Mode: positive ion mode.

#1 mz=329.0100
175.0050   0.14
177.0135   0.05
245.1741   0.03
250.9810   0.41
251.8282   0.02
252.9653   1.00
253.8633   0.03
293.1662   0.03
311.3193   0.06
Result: Likely inorganic or metal-containing ion. (p = 0.80). Elutes at 2.2 min.

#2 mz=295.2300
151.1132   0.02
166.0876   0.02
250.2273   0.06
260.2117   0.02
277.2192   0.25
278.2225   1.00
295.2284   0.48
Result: Ion C18H31O3+, likely [M+H]+ of C18H30O3; structure open. Elutes at 2.2 min.

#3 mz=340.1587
128.9546   0.18
221.0985   0.44 [C16H13O+]
249.0937   0.49 [C17H13O2+ (C3H9NO2 lost)]
259.1138   0.32 [C19H15O+ (CH7NO3 lost)]
261.0937   0.59 [C18H13O2+ (C2H9NO2 lost)]
261.1301   0.64 [C19H17O+ (CH5NO3 lost)]
275.1091   0.32 [C19H15O2+ (CH7NO2 lost)]
287.1092   1.00 [C20H15O2+ (2 H2O + NH3 lost)]
305.1201   0.95 [C20H17O3+ (H2O + NH3 lost)]
324.9917   0.15
Result: Tentative composition C20H22NO4+. (p = 0.51). Elutes at 2.2 min.

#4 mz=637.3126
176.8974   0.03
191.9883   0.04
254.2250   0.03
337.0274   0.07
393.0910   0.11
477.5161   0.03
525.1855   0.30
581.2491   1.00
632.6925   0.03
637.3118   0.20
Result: Neutral losses: C4H8 to 581.2491. Candidate ion formulas, none certain: C29H49O15+ (score 0.36, explains 64%); C27H50NaO15+ (score 0.13, explains 69%). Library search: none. Elutes at 2.4 min.

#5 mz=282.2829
97.1022   0.20 [C7H13+]
111.1181   0.12 [C8H15+]
114.0927   0.14 [C6H12NO+]
128.1084   0.11 [C7H14NO+]
135.1181   0.11 [C10H15+]
149.1337   0.11 [C11H17+]
163.1495   0.09
247.2444   0.34 [C18H31+ (H2O + NH3 lost)]
265.2555   0.29 [C18H33O+ (NH3 lost)]
282.2820   1.00 [C18H36NO+ precursor]
Result: A weak lead: FA 18:1 amide, C18H35NO, [M+H]+. (p = 0.53). Elutes at 2.7 min.

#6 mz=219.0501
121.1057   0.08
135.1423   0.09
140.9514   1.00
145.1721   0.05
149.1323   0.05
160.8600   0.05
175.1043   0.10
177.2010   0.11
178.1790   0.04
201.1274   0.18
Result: Tentative composition C12H11O2S+. This scan alone may not settle the call. Some main peaks are unassigned, so the spectrum may be mixed. Elutes at 2.8 min.

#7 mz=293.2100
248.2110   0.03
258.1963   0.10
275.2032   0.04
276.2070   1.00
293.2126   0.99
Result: Tentative composition C18H29O3+. This ion alone may not settle the call. Elutes at 2.8 min.

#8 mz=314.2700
118.8557   0.16
202.9228   0.37
243.2122   0.18 [C18H27+ (H9NO3 lost)]
255.8911   0.49
256.1423   0.16
261.2238   0.70 [C18H29O+ (2 H2O + NH3 lost)]
273.9049   0.17
278.2510   0.24 [C18H32NO+ (2 H2O lost)]
279.2339   1.00 [C18H31O2+ (H2O + NH3 lost)]
296.2628   0.30 [C18H34NO2+ (H2O lost)]
Result: Tentative composition C18H36NO3+. (p = 0.67). Elutes at 2.9 min.

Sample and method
Organism: Mus musculus
Instrument: LTQ Orbitrap Velos
Preparation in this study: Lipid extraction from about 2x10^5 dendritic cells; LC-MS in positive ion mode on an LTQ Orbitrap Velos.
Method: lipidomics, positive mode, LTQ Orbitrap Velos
Time: 12 h
Treatment: West Nile virus wild type (WNV-NY)
Material: dendritic cells
Dataset: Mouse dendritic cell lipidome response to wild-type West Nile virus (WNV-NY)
